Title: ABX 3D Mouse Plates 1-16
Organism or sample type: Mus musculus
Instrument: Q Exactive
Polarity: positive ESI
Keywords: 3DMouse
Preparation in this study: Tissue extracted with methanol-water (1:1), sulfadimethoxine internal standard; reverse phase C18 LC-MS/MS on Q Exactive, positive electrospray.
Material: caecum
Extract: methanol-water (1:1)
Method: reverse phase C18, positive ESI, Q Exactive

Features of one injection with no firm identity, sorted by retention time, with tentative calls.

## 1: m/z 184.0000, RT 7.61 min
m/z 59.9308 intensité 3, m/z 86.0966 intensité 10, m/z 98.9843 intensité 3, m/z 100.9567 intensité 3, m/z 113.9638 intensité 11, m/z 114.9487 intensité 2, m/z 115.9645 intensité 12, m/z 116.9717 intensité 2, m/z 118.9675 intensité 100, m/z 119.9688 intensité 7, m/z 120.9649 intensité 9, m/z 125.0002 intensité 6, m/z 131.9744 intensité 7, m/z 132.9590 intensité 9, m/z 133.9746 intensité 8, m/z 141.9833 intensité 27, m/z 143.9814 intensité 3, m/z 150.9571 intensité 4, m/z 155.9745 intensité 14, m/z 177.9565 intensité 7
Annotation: Reads as inorganic or metal-containing ion. Confidence 0.80.

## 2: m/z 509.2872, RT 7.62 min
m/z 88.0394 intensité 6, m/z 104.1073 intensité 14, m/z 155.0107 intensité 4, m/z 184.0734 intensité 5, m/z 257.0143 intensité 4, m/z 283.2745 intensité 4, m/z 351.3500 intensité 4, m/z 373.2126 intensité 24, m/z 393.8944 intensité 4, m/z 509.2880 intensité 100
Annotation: Tentative composition C24H46O9P+. This ion alone may not settle the call.

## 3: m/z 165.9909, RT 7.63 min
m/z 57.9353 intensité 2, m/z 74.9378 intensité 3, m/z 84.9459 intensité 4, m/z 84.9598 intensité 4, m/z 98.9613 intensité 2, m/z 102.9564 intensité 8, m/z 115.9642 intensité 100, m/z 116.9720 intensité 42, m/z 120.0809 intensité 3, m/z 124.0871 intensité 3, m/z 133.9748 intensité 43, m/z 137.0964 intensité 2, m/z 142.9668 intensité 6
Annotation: Reads as inorganic or metal-containing ion. Confidence 0.80.
